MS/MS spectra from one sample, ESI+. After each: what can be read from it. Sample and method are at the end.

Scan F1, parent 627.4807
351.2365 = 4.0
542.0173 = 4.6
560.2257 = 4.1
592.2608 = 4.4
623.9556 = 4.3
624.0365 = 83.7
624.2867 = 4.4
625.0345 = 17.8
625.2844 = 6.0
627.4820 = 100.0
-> Tentative composition C34H68NaO8+. Much of the strong signal is not assigned to this ion. Observed at 7.0 min.

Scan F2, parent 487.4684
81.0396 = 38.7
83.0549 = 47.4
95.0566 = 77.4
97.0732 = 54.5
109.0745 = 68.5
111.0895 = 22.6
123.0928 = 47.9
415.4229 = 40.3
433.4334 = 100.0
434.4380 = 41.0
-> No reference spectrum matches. No formula scored well. Mass differences fit 3 H2O to 433.4334. Observed at 7.1 min.

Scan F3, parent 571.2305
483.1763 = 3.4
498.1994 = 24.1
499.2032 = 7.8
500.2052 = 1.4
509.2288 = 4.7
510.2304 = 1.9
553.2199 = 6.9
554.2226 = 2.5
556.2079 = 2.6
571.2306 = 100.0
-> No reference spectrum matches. Formula candidates: C29H35N2O10+, score 0.29. Observed at 7.1 min.

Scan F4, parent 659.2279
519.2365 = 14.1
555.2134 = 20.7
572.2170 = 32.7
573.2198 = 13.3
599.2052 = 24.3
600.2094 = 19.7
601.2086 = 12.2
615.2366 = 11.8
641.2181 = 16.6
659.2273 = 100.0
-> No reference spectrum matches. Formula candidates: C35H35N2O11+, score 0.21. Observed at 7.4 min.

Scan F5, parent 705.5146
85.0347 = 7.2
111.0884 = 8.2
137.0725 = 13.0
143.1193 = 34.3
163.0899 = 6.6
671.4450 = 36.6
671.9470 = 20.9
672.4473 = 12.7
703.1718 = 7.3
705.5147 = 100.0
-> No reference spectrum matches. No formula scored well. Observed at 7.4 min.

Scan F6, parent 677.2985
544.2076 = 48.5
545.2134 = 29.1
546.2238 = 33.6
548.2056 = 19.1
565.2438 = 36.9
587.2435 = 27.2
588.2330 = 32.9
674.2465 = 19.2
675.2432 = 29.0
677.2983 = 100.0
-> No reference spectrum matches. No formula scored well. Observed at 7.6 min.

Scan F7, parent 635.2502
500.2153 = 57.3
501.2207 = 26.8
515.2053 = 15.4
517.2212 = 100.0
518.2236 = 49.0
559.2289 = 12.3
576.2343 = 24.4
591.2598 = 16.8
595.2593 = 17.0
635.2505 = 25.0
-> Tentative composition C33H40NaO11+. This scan alone may not settle the call. Observed at 7.7 min.
Possible structures for C33H40O11 [M+Na]+ (probability): COC(=O)CC1C(C)(C)C(OC(C)=O)C2(C(C)=O)C=C3C4CC(=O)OC(c5ccoc5)C4(C)CC(OC(C)=O)C3C1(C)C2=O: 0.13; C=C1C(C2(C)C=CC(=O)C(C)(C)C2C(OC(C)=O)C(=O)OC)C(OC(C)=O)C(OC(C)=O)C2(C)C(c3ccoc3)CC3OC132: 0.09; C=C(O)OC(C(=O)OC)C1C(C)(C)C(=O)C=CC1(C)C1C(=C)C23OC2CC(c2ccoc2)C3(C)C(OC(C)=O)C1OC(C)=O: 0.06; something else: 0.72

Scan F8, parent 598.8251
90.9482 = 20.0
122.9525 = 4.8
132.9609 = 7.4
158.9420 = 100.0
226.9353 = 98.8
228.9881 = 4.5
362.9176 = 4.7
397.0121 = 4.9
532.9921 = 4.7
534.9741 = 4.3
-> Reads as inorganic or metal-containing ion. Observed at 11.3 min.

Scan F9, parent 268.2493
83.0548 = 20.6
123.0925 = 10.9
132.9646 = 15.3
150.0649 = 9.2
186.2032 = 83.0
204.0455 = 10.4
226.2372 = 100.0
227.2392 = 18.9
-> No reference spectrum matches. No formula scored well. Mass differences fit C2H2O to 226.2372. Observed at 11.5 min.

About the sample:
Organism listed for the study: Rivulariaceae
MS platform: maXis
Method: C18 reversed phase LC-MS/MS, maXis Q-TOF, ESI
Study: Cyanobacteria extracts and fractions - LC-MSMS
Tags: Rivulariaceae, Cyanobacteria
